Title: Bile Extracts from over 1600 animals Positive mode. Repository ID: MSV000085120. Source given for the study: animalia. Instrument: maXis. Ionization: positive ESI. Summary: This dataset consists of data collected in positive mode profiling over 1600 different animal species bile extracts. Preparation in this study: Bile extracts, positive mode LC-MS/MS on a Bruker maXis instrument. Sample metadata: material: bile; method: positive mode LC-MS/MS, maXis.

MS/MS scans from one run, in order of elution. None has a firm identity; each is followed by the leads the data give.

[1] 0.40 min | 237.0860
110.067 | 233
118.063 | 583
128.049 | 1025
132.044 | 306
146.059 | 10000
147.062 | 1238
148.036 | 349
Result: C11H13N2O4+; most likely C11H12N2O4 as [M+H]+. No structure assigned. (p = 0.74).
Candidates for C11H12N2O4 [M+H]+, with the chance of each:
- 0.22 3-(3-hydroxy-2-oxo-2,3-dihydro-1H-indol-3-yl)-alanine, NC(CC1(O)C(=O)Nc2ccccc21)C(=O)O
- 0.11 Formylkynurenine, NC(CC(=O)c1ccccc1NC=O)C(=O)O
- 0.67 none of these
Peak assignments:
- 118.063 C8H8N+ (loss of C3H5NO4)
- 128.049 C9H6N+ (loss of C2H7NO4)
- 146.059 C9H8NO+ (loss of C2H5NO3)

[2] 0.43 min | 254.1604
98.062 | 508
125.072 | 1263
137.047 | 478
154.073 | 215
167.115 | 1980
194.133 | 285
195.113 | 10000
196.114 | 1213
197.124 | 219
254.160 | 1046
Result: [M+H]+ of C11H19N5O2; a weak lead is Verpacamide A, NC(N)=NCCCC1NC(=O)C2CCCN2C1=O or something close to it. Class: Carboxylic acids and derivatives. (p = 0.68).
Candidates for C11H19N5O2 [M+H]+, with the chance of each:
- 0.68 Verpacamide A, NC(N)=NCCCC1NC(=O)C2CCCN2C1=O
- 0.32 none of these
Peak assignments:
- 98.062 C5H8NO+ (loss of C6H12N4O)
- 125.072 C6H9N2O+ (loss of C5H11N3O)
- 195.113 C10H15N2O2+ (loss of CH5N3)
- 254.160 C11H20N5O2+ (precursor)

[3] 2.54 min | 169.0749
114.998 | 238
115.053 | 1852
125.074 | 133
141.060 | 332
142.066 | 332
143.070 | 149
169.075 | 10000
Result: [M+H]+ of C11H8N2; best candidate, uncertain: Norharman, c1ccc2c(c1)[nH]c1cnccc12. (p = 0.56).
Candidates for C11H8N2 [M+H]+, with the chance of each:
- 0.56 Norharman, c1ccc2c(c1)[nH]c1cnccc12
- 0.05 5-Carboline, c1ccc2c(c1)[nH]c1ccncc12
- 0.39 none of these
Peak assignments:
- 115.053 C9H7+ (loss of C2H2N2)
- 142.066 C10H8N+ (loss of HCN)
- 169.075 C11H9N2+ (precursor)

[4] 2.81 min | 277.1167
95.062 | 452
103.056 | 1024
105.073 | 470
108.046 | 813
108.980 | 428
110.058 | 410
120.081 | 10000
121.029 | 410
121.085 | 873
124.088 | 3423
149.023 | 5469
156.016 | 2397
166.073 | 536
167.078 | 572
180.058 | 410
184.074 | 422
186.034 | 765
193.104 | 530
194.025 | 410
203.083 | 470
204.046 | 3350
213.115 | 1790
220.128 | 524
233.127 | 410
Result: C14H17N2O4+; most likely C14H16N2O4 as [M+H]+. No structure assigned. This scan alone may not settle the call. (p = 0.77).
Peak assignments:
- 108.046 C6H6NO+ (loss of C8H11NO3)
- 120.081 C8H10N+ (loss of C6H7NO4)
- 121.029 C7H5O2+ (loss of C7H12N2O2)
- 149.023 C8H5O3+ (loss of C6H12N2O)
- 184.074 C12H10NO+ (loss of C2H7NO3)
- 203.083 C11H11N2O2+ (loss of C3H6O2)
- 233.127 C13H17N2O2+ (loss of CO2)

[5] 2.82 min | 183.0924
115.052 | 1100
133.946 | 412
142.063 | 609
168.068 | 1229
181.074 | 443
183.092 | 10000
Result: Ion formula probably C12H11N2+. This scan alone may not settle the call. (p = 0.83).
Peak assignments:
- 115.052 C9H7+ (loss of C3H4N2)
- 142.063 C10H8N+ (loss of C2H3N)
- 183.092 C12H11N2+ (precursor)

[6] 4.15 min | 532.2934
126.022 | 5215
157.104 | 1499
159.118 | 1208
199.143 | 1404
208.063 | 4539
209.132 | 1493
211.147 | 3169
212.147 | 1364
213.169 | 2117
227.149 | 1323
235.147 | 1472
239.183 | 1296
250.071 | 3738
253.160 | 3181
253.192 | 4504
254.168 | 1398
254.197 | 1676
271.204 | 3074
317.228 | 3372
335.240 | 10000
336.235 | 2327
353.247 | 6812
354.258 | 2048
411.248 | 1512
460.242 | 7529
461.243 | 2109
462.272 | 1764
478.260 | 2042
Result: C26H46NO8S+; most likely C26H45NO8S as [M+H]+. No structure assigned. Class: Steroids and steroid derivatives. (p = 0.89).
Peak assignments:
- 126.022 C2H8NO3S+
- 157.104 C9H17S+
- 208.063 C7H14NO4S+
- 209.132 C16H17+
- 211.147 C16H19+
- 212.147 C12H22NS+
- 213.169 C13H25S+
- 235.147 C18H19+
- 239.183 C15H27S+
- 253.192 C19H25+
- 271.204 C19H27O+
- 478.260 C26H40NO5S+ (loss of 3 H2O)

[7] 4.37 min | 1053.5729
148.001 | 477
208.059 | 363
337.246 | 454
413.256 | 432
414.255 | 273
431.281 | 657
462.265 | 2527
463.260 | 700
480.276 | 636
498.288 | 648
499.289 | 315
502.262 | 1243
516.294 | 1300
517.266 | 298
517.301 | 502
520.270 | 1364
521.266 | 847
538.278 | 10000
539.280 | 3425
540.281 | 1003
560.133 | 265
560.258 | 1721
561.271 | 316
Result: Composition C52H90N2NaO14S2+; not identified further. Much of the strong signal is not assigned to this ion.

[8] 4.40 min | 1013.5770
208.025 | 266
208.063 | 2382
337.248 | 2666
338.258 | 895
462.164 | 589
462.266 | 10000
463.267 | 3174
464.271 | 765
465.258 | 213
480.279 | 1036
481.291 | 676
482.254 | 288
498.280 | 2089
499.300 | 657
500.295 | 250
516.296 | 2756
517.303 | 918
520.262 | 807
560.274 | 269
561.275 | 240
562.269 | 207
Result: Ion formula probably C52H89N2O13S2+. Another ion of the same compound would help confirm this. (p = 0.75).
Peak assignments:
- 208.063 C7H14NO4S+

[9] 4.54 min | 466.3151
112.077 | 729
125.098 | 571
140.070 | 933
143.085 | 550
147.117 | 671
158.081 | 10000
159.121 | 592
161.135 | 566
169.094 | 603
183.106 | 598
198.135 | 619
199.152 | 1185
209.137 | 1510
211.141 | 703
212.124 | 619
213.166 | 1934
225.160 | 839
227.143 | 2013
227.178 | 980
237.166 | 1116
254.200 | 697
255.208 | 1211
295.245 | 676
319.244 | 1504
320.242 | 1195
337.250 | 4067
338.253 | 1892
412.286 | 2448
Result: glycocholic acid, CC(CCC(=O)NCC(=O)O)C1CCC2C3C(O)CC4CC(O)CCC4(C)C3CC(O)C12C or a close isomer (C26H43NO6, [M+H]+). Class: Steroids and steroid derivatives. This scan alone may not settle the call. (p = 0.91).
Candidates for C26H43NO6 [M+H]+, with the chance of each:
- 0.43 glycocholic acid, CC(CCC(=O)NCC(=O)O)C1CCC2C3C(O)CC4CC(O)CCC4(C)C3CC(O)C12C
- 0.08 CC(CCC(=O)NCC(=O)O)C1CCC2C3(O)CCC4CC(O)CCC4(C)C3CC(O)C12C
- 0.49 none of these
Peak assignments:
- 112.077 C6H10NO+
- 140.070 C7H10NO2+
- 143.085 C11H11+
- 147.117 C11H15+
- 158.081 C7H12NO3+
- 209.137 C9H21O5+
- 213.166 C16H21+
- 227.143 C16H19O+
- 227.178 C17H23+
- 237.166 C18H21+
- 255.208 C19H27+
- 320.242 C16H34NO5+ (loss of C10H10O)
- 337.250 C24H33O+ (loss of C2H11NO5)
- 412.286 C26H38NO3+ (loss of 3 H2O)

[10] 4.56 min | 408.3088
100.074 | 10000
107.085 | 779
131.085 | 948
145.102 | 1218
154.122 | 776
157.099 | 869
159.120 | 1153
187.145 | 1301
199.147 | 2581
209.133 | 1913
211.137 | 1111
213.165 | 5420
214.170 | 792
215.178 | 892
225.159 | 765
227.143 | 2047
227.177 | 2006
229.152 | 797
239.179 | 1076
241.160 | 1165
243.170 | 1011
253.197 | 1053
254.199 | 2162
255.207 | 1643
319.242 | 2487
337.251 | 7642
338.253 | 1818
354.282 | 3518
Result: C24H42NO4+; most likely C24H41NO4 as [M+H]+. No structure assigned. (p = 0.87).
Candidates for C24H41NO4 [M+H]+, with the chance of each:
- 0.45 CC(CCC(N)=O)C1CCC2C3C(O)CC4CC(O)CCC4(C)C3CC(O)C12C
- 0.05 CC(CCC(=O)O)C1CCC2C3C(O)CC4CC(N)CCC4(C)C3CC(O)C12C
- 0.50 none of these
Peak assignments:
- 100.074 C5H10NO+
- 107.085 C8H11+
- 131.085 C10H11+
- 145.102 C11H13+
- 154.122 C9H16NO+
- 199.147 C15H19+
- 209.133 C16H17+ (loss of C8H25NO4)
- 213.165 C16H21+ (loss of C8H21NO4)
- 215.178 C16H23+ (loss of C8H19NO4)
- 319.242 C24H31+ (loss of H11NO4)
- 337.251 C24H33O+ (loss of H9NO3)
- 354.282 C24H36NO+ (loss of 3 H2O)

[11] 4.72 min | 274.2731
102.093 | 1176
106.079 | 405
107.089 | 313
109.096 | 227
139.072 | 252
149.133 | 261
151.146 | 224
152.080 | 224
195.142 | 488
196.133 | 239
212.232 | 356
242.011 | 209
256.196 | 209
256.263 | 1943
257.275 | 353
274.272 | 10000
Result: C16H36NO2+; most likely C16H35NO2 as [M+H]+. No structure assigned.

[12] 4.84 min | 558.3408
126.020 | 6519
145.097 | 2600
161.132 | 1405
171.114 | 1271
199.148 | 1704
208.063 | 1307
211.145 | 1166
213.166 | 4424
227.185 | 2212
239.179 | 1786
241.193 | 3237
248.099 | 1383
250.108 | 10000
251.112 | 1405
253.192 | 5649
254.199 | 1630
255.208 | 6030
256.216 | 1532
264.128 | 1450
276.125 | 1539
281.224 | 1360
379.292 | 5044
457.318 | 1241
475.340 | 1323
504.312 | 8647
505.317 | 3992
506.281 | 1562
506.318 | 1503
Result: [M+H]+ of C29H51NO7S; a weak lead is CC(CCCC(C)C1CCC2C3C(O)CC4CC(O)CCC4(C)C3CC(O)C12C)C(=O)NCCS(=O)(=O)O or something close to it. Class: Steroids and steroid derivatives. (p = 0.51).
Candidates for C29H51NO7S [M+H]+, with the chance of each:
- 0.27 CC(CCCC(C)C1CCC2C3C(O)CC4CC(O)CCC4(C)C3CC(O)C12C)C(=O)NCCS(=O)(=O)O
- 0.06 CC(CCCC(C)C1C(O)CC2C3C(O)CC4CC(O)CCC4(C)C3CCC21C)C(=O)NCCS(=O)(=O)O (in silico)
- 0.05 CC(CCCC(C)C1CCC2C3C(O)CC4CC(O)CC(O)C4(C)C3CCC12C)C(=O)NCCS(=O)(=O)O
- 0.62 none of these
Peak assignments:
- 161.132 C12H17+
- 199.148 C15H19+
- 208.063 C7H14NO4S+
- 213.166 C13H25S+
- 239.179 C18H23+
- 241.193 C18H25+
- 253.192 C19H25+
- 255.208 C19H27+
- 264.128 C11H22NO4S+
- 281.224 C21H29+
- 457.318 C25H45O7+ (loss of C4H7NS)
- 504.312 C29H46NO4S+ (loss of 3 H2O)

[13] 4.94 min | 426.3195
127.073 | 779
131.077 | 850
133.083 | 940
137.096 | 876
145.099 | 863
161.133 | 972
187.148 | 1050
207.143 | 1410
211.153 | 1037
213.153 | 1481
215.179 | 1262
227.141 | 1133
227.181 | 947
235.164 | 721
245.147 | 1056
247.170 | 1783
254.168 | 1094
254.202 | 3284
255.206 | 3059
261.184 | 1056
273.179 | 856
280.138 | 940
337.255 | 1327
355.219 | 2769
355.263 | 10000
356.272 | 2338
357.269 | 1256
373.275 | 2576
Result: Likely cholic acid, CC(CCC(=O)O)C1CCC2C3C(O)CC4CC(O)CCC4(C)C3CC(O)C12C or a close isomer (C24H40O5, [M+NH4]+). Class: Steroids and steroid derivatives. (p = 0.87).
Candidates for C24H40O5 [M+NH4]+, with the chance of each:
- 0.09 cholic acid, CC(CCC(=O)O)C1CCC2C3C(O)CC4CC(O)CCC4(C)C3CC(O)C12C
- 0.06 1,3,12-Trihydroxycholan-24-oic acid, CC(CCC(=O)O)C1CCC2C3CCC4CC(O)CC(O)C4(C)C3CC(O)C12C
- 0.05 1beta,3alpha,7alpha-Trihydroxy-5beta-cholan-24-oic Acid, CC(CCC(=O)O)C1CCC2C3C(O)CC4CC(O)CC(O)C4(C)C3CCC12C
- 0.80 none of these
Peak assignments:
- 137.096 C9H13O+
- 145.099 C11H13+
- 161.133 C12H17+
- 187.148 C14H19+
- 215.179 C16H23+
- 227.141 C16H19O+ (loss of C8H25NO4)
- 227.181 C17H23+ (loss of C7H21NO5)
- 337.255 C24H33O+ (loss of H11NO4)
- 355.263 C24H35O2+ (loss of H9NO3)
- 373.275 C24H37O3+ (loss of 2 H2O + NH3)

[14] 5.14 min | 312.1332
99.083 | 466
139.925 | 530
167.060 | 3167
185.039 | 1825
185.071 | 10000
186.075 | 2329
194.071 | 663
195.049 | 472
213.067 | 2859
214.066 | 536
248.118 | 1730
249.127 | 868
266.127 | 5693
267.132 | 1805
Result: [M+H]+ of C17H17N3O3; best candidate, uncertain: CC(C)C(NC(=O)c1cc2c(cn1)[nH]c1ccccc12)C(=O)O. (p = 0.56).
Candidates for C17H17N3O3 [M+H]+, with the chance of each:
- 0.56 CC(C)C(NC(=O)c1cc2c(cn1)[nH]c1ccccc12)C(=O)O
- 0.05 CC(C)C(NC(=O)c1nccc2c1[nH]c1ccccc12)C(=O)O (in silico)
- 0.39 none of these
Peak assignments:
- 167.060 C11H7N2+ (loss of C6H11NO3)
- 185.071 C11H9N2O+ (loss of C6H9NO2)
- 194.071 C12H8N3+ (loss of C5H10O3)
- 213.067 C12H9N2O2+ (loss of C5H9NO)
- 248.118 C16H14N3+ (loss of CH2O2 + H2O)
- 266.127 C16H16N3O+ (loss of CH2O2)

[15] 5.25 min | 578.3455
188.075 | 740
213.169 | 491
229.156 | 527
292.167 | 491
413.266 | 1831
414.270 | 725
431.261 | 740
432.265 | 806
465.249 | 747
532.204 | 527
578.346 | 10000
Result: Ion formula probably C33H49NNaO6+. This scan alone may not settle the call. (p = 0.78)

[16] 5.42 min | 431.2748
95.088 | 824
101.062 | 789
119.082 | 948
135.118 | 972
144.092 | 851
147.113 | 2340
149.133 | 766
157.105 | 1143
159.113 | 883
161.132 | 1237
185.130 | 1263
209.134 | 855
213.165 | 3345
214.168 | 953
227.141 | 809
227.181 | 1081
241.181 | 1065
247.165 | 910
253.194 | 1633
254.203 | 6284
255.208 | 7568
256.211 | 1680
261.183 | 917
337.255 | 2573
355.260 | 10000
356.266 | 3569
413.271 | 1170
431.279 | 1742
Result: Ion formula probably C24H40NaO5+. (p = 0.52).
Peak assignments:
- 135.118 C10H15+
- 149.133 C11H17+
- 161.132 C12H17+
- 209.134 C16H17+
- 213.165 C16H21+
- 227.181 C17H23+
- 241.181 C14H25O3+ (loss of C10H15NaO2)
- 247.165 C14H24NaO2+ (loss of C10H16O3)
- 337.255 C24H33O+ (loss of H7NaO4)
- 431.279 C24H40NaO5+ (precursor)

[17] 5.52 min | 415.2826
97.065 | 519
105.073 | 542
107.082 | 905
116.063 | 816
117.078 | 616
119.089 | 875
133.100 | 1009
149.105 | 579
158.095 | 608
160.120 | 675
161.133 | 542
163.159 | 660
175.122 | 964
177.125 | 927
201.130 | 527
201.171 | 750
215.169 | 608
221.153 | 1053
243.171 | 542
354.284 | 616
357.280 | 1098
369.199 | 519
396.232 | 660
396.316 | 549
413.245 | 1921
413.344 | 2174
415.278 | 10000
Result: Composition C24H40NaO4+; not identified further. This scan alone may not settle the call.

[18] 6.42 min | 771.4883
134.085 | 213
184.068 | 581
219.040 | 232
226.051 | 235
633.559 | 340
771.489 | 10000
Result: A weak lead: PS 34:5, C40H68NO10P, [M+NH4]+. (p = 0.53).
Peak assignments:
- 226.051 C13H8NO3+
- 771.489 C40H72N2O10P+ (precursor)

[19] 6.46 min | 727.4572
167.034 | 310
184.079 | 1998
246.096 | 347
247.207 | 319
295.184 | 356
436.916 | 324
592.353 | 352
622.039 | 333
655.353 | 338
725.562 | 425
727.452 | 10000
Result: Composition C37H68NaO12+; not identified further. Another ion of the same compound would help confirm this.
